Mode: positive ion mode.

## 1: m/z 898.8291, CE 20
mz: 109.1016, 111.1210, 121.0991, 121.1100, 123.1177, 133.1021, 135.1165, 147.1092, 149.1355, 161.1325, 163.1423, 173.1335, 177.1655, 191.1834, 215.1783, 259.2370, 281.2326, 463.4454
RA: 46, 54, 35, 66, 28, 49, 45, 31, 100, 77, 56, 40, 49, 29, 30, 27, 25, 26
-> Fragments with one fitting formula: 173.1335 C13H17+, 161.1325 C12H17+, 109.1016 C8H13+. Retention 599 s.

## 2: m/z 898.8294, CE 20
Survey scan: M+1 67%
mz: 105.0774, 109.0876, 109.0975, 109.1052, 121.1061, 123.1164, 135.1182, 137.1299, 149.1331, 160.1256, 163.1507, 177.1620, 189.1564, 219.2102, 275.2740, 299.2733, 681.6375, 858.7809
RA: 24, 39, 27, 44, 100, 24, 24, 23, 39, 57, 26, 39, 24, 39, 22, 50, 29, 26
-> No annotation. Retention 600 s.

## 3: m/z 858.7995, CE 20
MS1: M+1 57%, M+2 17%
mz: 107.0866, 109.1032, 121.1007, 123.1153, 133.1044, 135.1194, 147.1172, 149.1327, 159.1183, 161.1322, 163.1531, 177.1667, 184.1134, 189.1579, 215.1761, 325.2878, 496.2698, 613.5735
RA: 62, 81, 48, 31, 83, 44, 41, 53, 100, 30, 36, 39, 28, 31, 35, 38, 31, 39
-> Fragments with one fitting formula: 161.1322 C12H17+, 147.1172 C11H15+, 107.0866 C8H11+. Retention 600 s.

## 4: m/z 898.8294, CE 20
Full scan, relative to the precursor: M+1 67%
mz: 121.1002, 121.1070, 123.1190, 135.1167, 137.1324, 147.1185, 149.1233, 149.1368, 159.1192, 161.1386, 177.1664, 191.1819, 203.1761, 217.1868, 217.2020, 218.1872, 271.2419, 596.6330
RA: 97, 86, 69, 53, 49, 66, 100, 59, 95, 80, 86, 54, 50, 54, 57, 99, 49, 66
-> Fragments with one fitting formula: 161.1386 C6H17N4O+, 137.1324 C10H17+. Retention 600 s.

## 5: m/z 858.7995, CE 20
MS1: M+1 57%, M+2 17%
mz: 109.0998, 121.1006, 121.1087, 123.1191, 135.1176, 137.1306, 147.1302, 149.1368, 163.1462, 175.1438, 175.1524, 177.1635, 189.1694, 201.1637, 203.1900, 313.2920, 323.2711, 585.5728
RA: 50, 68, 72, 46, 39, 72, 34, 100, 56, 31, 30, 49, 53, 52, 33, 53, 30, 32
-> Unknown. Retention 600 s.

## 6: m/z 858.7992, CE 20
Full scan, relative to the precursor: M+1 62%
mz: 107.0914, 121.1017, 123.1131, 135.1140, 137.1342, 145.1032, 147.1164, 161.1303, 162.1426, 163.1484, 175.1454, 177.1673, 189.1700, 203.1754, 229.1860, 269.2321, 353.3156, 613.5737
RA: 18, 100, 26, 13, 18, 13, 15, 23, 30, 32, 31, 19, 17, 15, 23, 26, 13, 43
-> Fragments with one fitting formula: 163.1484 C12H19+, 147.1164 C11H15+. Retention 601 s.

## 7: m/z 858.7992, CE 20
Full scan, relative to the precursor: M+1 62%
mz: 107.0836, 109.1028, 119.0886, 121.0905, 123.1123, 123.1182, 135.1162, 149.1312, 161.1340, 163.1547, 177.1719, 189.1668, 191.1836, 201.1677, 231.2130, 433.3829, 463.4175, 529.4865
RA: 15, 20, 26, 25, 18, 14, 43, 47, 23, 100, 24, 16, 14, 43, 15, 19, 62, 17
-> Fragments with one fitting formula: 163.1547 C6H19N4O+. Retention 601 s.

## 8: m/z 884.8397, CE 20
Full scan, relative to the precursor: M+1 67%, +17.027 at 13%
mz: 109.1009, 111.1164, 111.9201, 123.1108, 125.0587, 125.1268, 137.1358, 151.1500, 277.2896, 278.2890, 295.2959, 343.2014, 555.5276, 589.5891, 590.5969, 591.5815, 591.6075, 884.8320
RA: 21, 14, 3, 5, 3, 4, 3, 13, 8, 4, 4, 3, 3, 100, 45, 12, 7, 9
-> Fragments with one fitting formula: 111.1164 C8H15+, 109.1009 C8H13+. Retention 608 s.

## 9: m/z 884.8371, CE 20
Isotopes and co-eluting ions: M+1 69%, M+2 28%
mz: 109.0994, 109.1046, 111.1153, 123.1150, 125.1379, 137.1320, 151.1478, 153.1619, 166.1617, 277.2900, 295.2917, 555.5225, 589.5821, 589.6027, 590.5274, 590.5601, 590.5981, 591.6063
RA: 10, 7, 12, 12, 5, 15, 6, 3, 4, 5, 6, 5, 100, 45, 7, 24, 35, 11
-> Fragments with one fitting formula: 151.1478 C11H19+, 137.1320 C10H17+. Retention 609 s.

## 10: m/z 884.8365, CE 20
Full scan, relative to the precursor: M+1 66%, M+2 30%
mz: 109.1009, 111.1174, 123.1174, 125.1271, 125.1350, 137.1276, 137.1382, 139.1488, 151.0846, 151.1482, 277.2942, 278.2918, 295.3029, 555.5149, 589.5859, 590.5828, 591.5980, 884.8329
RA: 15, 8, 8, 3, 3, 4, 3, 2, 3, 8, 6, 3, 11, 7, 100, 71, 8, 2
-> Fragments with one fitting formula: 151.1482 C11H19+, 111.1174 C8H15+, 109.1009 C8H13+. Retention 610 s.

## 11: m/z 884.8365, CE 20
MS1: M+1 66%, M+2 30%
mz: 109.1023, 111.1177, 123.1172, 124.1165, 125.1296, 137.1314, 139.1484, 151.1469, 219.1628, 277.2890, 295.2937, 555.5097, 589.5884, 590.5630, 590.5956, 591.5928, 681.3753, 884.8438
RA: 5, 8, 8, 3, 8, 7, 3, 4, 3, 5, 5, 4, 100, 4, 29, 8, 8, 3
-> Fragments with one fitting formula: 111.1177 C8H15+. Retention 610 s.

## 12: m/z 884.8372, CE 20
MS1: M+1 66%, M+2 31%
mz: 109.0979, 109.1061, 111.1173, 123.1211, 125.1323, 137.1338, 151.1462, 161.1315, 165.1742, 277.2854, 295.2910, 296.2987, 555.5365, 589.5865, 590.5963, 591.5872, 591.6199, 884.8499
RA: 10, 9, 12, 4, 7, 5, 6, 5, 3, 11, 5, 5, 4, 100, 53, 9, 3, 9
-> Fragments with one fitting formula: 125.1323 C9H17+, 111.1173 C8H15+. Retention 610 s.

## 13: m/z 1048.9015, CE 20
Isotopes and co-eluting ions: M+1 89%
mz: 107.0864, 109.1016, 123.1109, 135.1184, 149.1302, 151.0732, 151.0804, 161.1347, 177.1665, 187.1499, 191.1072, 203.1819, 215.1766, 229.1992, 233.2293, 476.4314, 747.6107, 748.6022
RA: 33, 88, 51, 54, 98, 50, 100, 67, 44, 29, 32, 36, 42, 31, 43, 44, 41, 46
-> Fragments with one fitting formula: 109.1016 C8H13+, 107.0864 C8H11+. Retention 610 s.

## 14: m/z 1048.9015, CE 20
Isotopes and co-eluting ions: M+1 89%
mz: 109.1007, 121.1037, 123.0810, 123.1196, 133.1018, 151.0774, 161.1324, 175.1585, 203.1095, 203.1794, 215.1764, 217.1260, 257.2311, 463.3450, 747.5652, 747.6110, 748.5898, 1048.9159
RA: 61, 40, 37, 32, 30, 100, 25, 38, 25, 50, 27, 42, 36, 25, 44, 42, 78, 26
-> Fragments with one fitting formula: 161.1324 C12H17+, 123.0810 C8H11O+, 109.1007 C8H13+. Retention 611 s.

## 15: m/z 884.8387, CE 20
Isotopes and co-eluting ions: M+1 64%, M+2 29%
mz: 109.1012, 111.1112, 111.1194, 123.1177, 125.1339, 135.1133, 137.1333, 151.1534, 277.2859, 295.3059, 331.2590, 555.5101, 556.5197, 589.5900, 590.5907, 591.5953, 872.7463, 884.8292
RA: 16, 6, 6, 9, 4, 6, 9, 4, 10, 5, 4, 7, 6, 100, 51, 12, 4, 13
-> Fragments with one fitting formula: 137.1333 C10H17+, 109.1012 C8H13+. Retention 611 s.

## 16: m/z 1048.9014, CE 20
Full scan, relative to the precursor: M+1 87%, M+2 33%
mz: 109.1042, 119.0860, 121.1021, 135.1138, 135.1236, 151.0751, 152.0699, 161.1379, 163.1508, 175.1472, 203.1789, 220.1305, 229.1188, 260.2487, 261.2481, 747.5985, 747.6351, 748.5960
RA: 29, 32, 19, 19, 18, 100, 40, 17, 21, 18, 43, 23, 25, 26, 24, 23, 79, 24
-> Fragments with one fitting formula: 119.0860 C9H11+. Retention 611 s.

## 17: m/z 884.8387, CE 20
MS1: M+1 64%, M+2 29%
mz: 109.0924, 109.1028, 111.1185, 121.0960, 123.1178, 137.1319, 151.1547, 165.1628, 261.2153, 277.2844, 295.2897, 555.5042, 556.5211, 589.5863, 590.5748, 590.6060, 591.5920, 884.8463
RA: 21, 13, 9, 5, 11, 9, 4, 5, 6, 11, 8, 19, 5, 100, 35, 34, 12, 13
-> Unknown. Retention 611 s.

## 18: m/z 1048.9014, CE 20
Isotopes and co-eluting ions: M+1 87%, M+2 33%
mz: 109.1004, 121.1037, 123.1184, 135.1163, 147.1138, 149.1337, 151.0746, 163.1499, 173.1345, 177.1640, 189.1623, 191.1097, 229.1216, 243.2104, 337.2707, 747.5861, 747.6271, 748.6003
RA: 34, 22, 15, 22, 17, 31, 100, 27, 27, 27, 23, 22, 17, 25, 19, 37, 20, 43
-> Not annotated. Retention 611 s.

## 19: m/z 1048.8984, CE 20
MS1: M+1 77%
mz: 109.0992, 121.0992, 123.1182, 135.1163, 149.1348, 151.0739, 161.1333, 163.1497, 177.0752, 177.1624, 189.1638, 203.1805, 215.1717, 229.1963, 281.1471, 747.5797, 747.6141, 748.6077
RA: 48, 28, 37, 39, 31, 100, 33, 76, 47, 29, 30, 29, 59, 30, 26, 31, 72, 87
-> Fragments with one fitting formula: 161.1333 C12H17+. Retention 612 s.

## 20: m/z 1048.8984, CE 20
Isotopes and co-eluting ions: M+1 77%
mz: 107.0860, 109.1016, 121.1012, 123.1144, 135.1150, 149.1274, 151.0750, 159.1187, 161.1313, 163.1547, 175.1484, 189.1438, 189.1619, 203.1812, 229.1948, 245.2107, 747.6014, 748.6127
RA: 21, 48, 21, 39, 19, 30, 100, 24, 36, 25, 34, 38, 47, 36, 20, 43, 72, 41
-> Fragments with one fitting formula: 163.1547 C6H19N4O+, 109.1016 C8H13+, 107.0860 C8H11+. Retention 612 s.

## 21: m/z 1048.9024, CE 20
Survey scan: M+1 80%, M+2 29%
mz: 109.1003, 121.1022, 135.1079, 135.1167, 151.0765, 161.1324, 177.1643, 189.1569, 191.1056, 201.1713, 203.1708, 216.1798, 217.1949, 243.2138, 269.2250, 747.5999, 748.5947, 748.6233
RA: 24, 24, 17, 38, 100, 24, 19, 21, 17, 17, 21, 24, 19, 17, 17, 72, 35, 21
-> Fragments with one fitting formula: 161.1324 C12H17+, 151.0765 C9H11O2+. Retention 613 s.

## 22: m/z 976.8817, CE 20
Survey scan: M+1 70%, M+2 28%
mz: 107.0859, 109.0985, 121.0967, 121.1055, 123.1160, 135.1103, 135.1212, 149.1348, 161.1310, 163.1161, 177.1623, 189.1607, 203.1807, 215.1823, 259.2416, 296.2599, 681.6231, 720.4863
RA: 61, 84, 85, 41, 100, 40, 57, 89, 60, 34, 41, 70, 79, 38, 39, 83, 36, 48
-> Fragments with one fitting formula: 107.0859 C8H11+. Retention 613 s.

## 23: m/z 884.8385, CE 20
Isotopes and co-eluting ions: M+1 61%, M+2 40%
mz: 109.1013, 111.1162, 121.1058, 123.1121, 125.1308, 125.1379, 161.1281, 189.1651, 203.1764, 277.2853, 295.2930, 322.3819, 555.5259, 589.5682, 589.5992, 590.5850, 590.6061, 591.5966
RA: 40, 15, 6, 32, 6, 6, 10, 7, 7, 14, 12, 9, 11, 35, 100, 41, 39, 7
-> Fragments with one fitting formula: 111.1162 C8H15+, 109.1013 C8H13+. Retention 613 s.

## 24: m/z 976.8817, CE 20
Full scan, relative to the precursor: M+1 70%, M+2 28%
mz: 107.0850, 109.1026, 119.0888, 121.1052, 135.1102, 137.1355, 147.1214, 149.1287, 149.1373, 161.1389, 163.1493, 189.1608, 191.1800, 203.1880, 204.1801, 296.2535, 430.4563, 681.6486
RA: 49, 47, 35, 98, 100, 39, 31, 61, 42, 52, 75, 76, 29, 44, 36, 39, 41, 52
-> Fragments with one fitting formula: 163.1493 C12H19+, 161.1389 C6H17N4O+, 107.0850 C8H11+. Retention 613 s.

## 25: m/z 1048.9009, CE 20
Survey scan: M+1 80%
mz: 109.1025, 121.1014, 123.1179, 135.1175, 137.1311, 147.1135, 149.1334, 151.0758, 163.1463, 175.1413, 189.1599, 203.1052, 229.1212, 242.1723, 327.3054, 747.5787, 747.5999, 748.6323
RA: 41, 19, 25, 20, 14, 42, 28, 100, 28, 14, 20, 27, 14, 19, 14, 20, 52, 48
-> No annotation. Retention 614 s.

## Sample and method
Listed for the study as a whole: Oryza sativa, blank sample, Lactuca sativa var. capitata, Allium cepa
Instrument: Waters Xevo G2 Q-Tof
Run details: tissue: leaf; organism: Laurus nobilis
Project: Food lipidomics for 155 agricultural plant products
